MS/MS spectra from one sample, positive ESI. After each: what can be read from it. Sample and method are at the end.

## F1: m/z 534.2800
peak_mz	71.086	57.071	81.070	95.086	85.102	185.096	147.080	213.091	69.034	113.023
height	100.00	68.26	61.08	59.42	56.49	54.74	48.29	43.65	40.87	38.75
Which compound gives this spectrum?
Ion formula probably C29H41O9+. The selected precursor is its M+1 isotope peak. RT = 5.8 min

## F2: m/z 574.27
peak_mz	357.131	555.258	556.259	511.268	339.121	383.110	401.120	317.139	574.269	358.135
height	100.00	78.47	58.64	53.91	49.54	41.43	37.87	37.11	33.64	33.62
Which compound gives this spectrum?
Ion C29H42NaO10+, likely [M+Na]+ of C29H42O10; structure open. The selected precursor is its M+1 isotope peak. RT = 5.8 min

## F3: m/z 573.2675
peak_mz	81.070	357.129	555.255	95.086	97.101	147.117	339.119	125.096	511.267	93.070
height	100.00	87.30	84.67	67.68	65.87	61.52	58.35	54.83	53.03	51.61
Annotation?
By mass alone: 147.117 C11H15+, 125.096 C8H13O+, 97.101 C7H13+, 95.086 C7H11+, 93.070 C7H9+, 81.070 C6H9+. No confident formula. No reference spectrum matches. RT = 5.8 min

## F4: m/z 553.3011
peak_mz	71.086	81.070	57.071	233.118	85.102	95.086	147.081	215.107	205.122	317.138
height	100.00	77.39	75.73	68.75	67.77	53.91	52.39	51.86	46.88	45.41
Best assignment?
By mass alone: 95.086 C7H11+, 85.102 C6H13+, 81.070 C6H9+, 71.086 C5H11+, 57.071 C4H9+. No confident formula. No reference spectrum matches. RT = 6.0 min

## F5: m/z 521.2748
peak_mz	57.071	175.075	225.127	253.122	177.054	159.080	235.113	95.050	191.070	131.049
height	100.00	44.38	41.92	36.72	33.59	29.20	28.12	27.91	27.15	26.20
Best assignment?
By mass alone: 95.050 C6H7O+, 57.071 C4H9+. No confident formula. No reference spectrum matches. RT = 6.0 min

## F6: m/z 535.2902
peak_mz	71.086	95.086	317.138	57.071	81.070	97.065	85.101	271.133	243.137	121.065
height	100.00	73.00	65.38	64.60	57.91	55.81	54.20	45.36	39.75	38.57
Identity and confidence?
By mass alone: 121.065 C8H9O+, 97.065 C6H9O+, 95.086 C7H11+, 85.101 C6H13+, 81.070 C6H9+, 71.086 C5H11+, 57.071 C4H9+. No confident formula. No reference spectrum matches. RT = 6.0 min

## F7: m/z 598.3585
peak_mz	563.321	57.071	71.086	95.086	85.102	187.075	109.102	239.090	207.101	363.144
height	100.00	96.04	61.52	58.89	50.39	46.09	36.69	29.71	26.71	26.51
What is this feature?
By mass alone: 109.102 C8H13+, 95.086 C7H11+, 85.102 C6H13+, 71.086 C5H11+, 57.071 C4H9+. No confident formula. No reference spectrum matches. RT = 6.0 min

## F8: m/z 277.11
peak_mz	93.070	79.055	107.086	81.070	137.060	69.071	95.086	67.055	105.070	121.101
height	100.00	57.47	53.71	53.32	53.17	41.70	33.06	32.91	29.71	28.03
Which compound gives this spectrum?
By mass alone: 121.101 C9H13+, 107.086 C8H11+, 105.070 C8H9+, 95.086 C7H11+, 93.070 C7H9+, 81.070 C6H9+, 79.055 C6H7+, 69.071 C5H9+, 67.055 C5H7+. No confident formula. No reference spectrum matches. RT = 6.0 min

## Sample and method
Sample origin: Euphorbiaceae
Instrument: Q-Exactive Plus
Preparation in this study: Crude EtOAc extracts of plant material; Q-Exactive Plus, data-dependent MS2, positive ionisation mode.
Material: plant crude extract
Setting: New Caledonia
Extract: ethyl acetate
Method: Q-Exactive Plus, ddMS2, positive mode
Data set: New Caledonian Euphorbiaceae part1
